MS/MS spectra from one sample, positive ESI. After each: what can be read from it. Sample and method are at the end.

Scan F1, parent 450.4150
450.4132=44 = precursor, 303.3421=37, 239.1474=93, 177.1117=29, 173.1323=33, 159.1162=28, 135.1165=25, 133.1001=35, 133.0855=206, 123.1170=29, 121.1012=39, 119.0858=27, 109.1011=50 = C8H13+, 107.0860=29, 95.0857=39, 93.0701=28, 89.0602=321, 81.0700=41 = C6H9+, 75.1001=52, 74.0970=999, 69.0704=36, 57.0706=152 = C4H9+
-> Best ion formula, uncertain: C25H56NO5+. Estimated probability 0.66. It comes off at 692 s.

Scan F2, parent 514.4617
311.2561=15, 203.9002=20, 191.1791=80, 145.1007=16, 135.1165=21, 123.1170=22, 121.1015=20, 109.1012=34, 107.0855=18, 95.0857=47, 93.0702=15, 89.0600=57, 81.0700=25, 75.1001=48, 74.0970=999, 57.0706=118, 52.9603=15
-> Formula candidates: C34H60NO2+ 0.81. Top candidate: [M+H]+ of C34H59NO2. Assuming C34H60NO2+: fragments: 191.1791 C14H23+, 95.0857 C7H11+, 74.0970 C4H12N+, 57.0706 C4H9+. It comes off at 692 s.

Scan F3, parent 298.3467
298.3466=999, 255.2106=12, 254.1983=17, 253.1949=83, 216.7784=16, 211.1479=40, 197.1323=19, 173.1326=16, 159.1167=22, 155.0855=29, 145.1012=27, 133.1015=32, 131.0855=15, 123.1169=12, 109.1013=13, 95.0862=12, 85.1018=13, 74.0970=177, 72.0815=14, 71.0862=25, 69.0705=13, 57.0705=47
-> Ion formula C20H44N+; adduct and structure open. It comes off at 686 s.

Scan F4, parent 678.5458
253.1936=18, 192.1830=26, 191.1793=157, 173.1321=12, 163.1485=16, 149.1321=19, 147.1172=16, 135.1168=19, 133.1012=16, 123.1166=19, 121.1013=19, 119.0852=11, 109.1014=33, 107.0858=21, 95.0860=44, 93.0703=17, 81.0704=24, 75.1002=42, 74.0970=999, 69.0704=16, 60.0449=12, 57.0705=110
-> Formula candidates: C44H72NO4+ 0.68. Assuming C44H72NO4+: assigned ions: 191.1793 C14H23+, 95.0860 C7H11+, 74.0970 C4H12N+, 57.0705 C4H9+. It comes off at 690 s.

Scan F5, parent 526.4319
327.1999=39, 191.1791=54 = C14H23+, 177.1128=105, 149.1316=27, 135.1163=21, 134.0893=37, 133.0860=494, 130.0860=29, 109.1012=34, 107.0707=22, 97.1017=21, 95.0857=45 = C7H11+, 90.0633=57, 89.0602=999, 87.0444=34, 83.0858=22, 81.0703=41 = C6H9+, 74.0970=548, 71.0860=30, 69.0707=30, 57.0706=95 = C4H9+, 55.0548=21
-> Best ion formula, uncertain: C27H60NO8+. Class: Organooxygen compounds. Estimated probability 0.62. It comes off at 685 s.

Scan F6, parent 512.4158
327.1996=33, 303.3514=22, 303.3173=39, 283.2613=23, 256.2624=23, 191.1795=96 = C14H23+, 177.1121=85 = C8H17O4+, 134.0897=27, 133.0860=340, 123.1176=22, 109.1012=38, 107.0854=23, 95.0855=46 = C7H11+, 90.0629=41, 89.0602=744 = C4H9O2+, 87.0443=27, 83.0859=28, 75.1001=26, 74.0970=999, 71.0860=30, 69.0703=24, 57.0705=142 = C4H9+
-> Best ion formula, uncertain: C26H58NO8+. Estimated probability 0.89. It comes off at 693 s.

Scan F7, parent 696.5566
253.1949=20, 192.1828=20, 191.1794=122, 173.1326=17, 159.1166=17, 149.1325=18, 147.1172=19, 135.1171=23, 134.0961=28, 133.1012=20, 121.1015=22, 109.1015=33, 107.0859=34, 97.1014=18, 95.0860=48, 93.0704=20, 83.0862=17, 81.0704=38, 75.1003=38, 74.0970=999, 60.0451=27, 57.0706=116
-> Formula candidates: C44H74NO5+ 0.57. Assuming C44H74NO5+: fragment formulas: 191.1794 C14H23+, 95.0860 C7H11+, 57.0706 C4H9+. It comes off at 687 s.

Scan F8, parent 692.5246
330.2159=11, 329.2104=40, 289.2516=30, 270.1933=18, 269.1897=68 = C19H25O+, 253.1947=12, 227.1428=16, 192.1827=22, 191.1793=148 = C14H23+, 173.1324=13, 147.1168=12, 135.1167=17, 133.1012=17, 121.1013=17, 109.1013=20, 107.0863=16, 95.0859=30, 81.0704=19, 75.1004=46, 74.0970=999, 69.0707=12, 57.0706=118 = C4H9+
-> Best ion formula, uncertain: C44H70NO5+. Estimated probability 0.67. It comes off at 687 s.

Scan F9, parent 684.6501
667.6415=38, 666.6390=46 = C42H84NO4+ loss of H2O, 387.1706=30, 300.2895=66 = C18H38NO2+, 283.2820=41, 282.2792=209 = C18H36NO+, 264.2686=119 = C18H34N+, 191.1795=70 = C14H23+, 135.1168=29, 109.1014=40, 97.1017=31, 95.0860=56 = C7H11+, 93.0703=29, 86.0606=42 = C4H8NO+, 83.0861=37, 81.0705=45 = C6H9+, 75.1003=44, 74.0970=999 = C4H12N+, 69.0705=51 = C5H9+, 67.0549=32, 60.0451=367 = C2H6NO+, 57.0706=134 = C4H9+
-> Likely formula C42H85NO5 ([M+H]+, ion C42H86NO5+). Estimated probability 0.99. It comes off at 688 s.

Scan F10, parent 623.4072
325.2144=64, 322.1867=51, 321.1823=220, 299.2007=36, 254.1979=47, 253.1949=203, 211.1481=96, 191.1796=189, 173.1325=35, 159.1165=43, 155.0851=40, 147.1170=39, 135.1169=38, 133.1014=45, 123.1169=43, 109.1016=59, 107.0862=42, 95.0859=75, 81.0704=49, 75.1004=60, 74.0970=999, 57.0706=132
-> Low-mass fragments fit 109.1016 C8H13+, 95.0859 C7H11+, 74.0970 C4H12N+. It comes off at 684 s.

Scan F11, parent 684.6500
667.6420=53, 666.6385=81, 387.1708=46, 300.2893=94 = C18H38NO2+, 283.2824=63, 282.2789=283 = C18H36NO+, 265.2472=40, 264.2682=166 = C18H34N+, 252.2687=38, 191.1794=95 = C14H23+, 135.1169=37, 109.1015=51 = C8H13+, 95.0859=68 = C7H11+, 86.0605=46 = C4H8NO+, 83.0860=49 = C6H11+, 81.0704=66 = C6H9+, 75.1003=46, 74.0970=999 = C4H12N+, 69.0705=58 = C5H9+, 67.0548=38, 60.0451=470 = C2H6NO+, 57.0706=143 = C4H9+
-> Likely formula C42H85NO5 ([M+H]+, ion C42H86NO5+). Estimated probability 0.99. It comes off at 683 s.

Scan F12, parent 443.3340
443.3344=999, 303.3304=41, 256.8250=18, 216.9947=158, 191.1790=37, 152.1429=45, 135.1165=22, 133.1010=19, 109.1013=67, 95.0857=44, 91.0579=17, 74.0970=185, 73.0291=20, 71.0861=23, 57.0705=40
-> Ion formula C23H48NaO6+; adduct and structure open. This ion alone may not settle the call. It comes off at 687 s.

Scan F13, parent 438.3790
303.3389=62, 239.1482=201, 195.1219=50, 191.1794=206 = C14H23+, 177.1119=70, 163.1481=44 = C12H19+, 149.1325=47 = C11H17+, 135.1163=86, 133.0860=481, 123.1164=46, 121.1011=51, 119.0854=64 = C9H11+, 109.1011=88 = C8H13+, 107.0855=78 = C8H11+, 97.1010=53 = C7H13+, 95.0858=102 = C7H11+, 90.0630=44, 89.0602=999, 81.0702=110 = C6H9+, 74.0970=342, 67.0546=49 = C5H7+, 57.0706=74 = C4H9+
-> Best ion formula, uncertain: C23H52NO6+. Estimated probability 0.59. It comes off at 689 s.

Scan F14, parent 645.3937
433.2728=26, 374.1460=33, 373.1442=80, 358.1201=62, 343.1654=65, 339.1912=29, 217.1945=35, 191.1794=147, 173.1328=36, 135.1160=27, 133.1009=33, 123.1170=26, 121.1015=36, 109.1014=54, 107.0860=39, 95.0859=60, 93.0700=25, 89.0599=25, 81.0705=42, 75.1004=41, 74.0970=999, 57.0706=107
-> Low-mass fragments fit 109.1014 C8H13+, 95.0859 C7H11+, 74.0970 C4H12N+. It comes off at 692 s.

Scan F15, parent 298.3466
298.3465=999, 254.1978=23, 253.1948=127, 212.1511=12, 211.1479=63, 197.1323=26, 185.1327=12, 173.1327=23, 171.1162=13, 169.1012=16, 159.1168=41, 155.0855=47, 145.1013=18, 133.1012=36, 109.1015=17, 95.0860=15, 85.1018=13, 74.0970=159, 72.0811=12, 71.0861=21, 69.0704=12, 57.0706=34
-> Ion formula C20H44N+; adduct and structure open. It comes off at 691 s.

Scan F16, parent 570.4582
299.2006=47 = C20H27O2+, 207.0997=125, 191.1792=178 = C14H23+, 177.1120=125 = C8H17O4+, 173.1320=48, 149.1327=53 = C11H17+, 135.1172=90, 133.1006=66, 133.0860=494, 123.1169=47, 121.1014=98, 119.0855=53 = C9H11+, 109.1013=134 = C8H13+, 107.0854=86 = C8H11+, 95.0858=134 = C7H11+, 93.0698=56 = C7H9+, 90.0636=57, 89.0602=999 = C4H9O2+, 81.0703=75 = C6H9+, 74.0970=633, 69.0704=60 = C5H9+, 57.0705=107 = C4H9+
-> Best ion formula, uncertain: C29H64NO9+. This scan alone may not settle the call. Estimated probability 0.74. It comes off at 687 s.

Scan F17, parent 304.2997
304.2995=999 = precursor, 276.0502=12, 191.1794=145 = C14H23+, 163.1476=20 = C12H19+, 147.1155=13, 135.1166=21, 129.9877=51, 123.1170=12, 121.1013=16, 109.1015=29 = C8H13+, 107.0857=15, 95.0862=20 = C7H11+, 91.0547=48 = C7H7+, 85.1015=17, 81.0703=16, 81.0534=15, 80.0500=450 = C5H6N+, 74.0969=14, 71.0861=42 = C5H11+, 62.9823=21, 58.0659=19 = C3H8N+, 57.0705=88 = C4H9+
-> [M]+ of C21H38N; probably Cetylpyridinium, CCCCCCCCCCCCCCCC[n+]1ccccc1 or a near isomer. Class: Pyridines and derivatives. Estimated probability 0.88. It comes off at 691 s.
Structure candidates for C21H38N [M]+, most likely first: 0.88 Cetylpyridinium, CCCCCCCCCCCCCCCC[n+]1ccccc1; 0.12 something else

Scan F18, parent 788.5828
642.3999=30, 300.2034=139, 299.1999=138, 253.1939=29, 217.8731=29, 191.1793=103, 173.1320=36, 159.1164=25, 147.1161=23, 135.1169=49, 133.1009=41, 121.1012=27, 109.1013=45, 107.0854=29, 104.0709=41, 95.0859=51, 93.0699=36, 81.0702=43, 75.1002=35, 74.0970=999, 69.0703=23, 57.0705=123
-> Low-mass fragments fit 95.0859 C7H11+, 74.0970 C4H12N+. It comes off at 689 s.

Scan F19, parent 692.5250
299.1993=13, 253.1931=17, 192.1824=19, 191.1796=119 = C14H23+, 173.1316=12, 159.1162=14, 149.1320=15, 147.1162=13, 135.1165=27, 133.1007=17, 123.1166=14, 121.1008=20, 109.1014=35, 107.0860=25, 105.0698=14, 95.0859=40 = C7H11+, 93.0700=15, 83.0857=13, 81.0703=33, 75.1002=28, 74.0970=999, 57.0706=118 = C4H9+
-> Best ion formula, uncertain: C44H70NO5+. Estimated probability 0.67. It comes off at 693 s.

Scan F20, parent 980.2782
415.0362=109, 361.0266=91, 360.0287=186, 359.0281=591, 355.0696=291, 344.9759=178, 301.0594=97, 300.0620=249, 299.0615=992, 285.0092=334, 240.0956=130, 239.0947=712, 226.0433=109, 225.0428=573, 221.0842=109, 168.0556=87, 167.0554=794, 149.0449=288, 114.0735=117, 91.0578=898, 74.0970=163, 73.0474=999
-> Reads as siloxane background ion. Estimated probability 0.95. It comes off at 684 s.

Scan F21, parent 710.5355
343.1644=28, 299.2003=298 = C20H27O2+, 297.1845=64 = C20H25O2+, 253.1938=35, 192.1814=29, 191.1793=200 = C14H23+, 159.1165=27, 149.1324=29, 147.1171=30, 135.1169=34, 133.1012=29, 121.1015=36, 109.1015=60 = C8H13+, 107.0858=37, 104.0709=36, 95.0859=65 = C7H11+, 93.0704=27, 81.0705=47 = C6H9+, 75.1003=45, 74.0970=999, 69.0706=30, 57.0705=130 = C4H9+
-> Best ion formula, uncertain: C44H72NO6+. Estimated probability 0.59. It comes off at 685 s.

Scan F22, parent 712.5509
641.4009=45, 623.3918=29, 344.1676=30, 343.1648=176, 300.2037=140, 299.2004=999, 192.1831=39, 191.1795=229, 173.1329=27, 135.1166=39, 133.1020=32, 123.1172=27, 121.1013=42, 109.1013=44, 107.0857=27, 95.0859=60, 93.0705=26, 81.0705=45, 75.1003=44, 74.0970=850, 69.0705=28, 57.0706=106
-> Low-mass fragments fit 95.0859 C7H11+, 74.0970 C4H12N+. It comes off at 691 s.

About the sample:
Source given for the study: environmental samples
Acquired on: Q Exactive HF
Preparation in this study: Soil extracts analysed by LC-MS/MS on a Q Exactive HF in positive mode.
Material: forest soil
Setting: forest
Method: positive mode LC-MS/MS, Q Exactive HF
Data set: Tuebingen Forest Soil Meta-Metabolome
Keywords: Soil, Meta-Metabolome
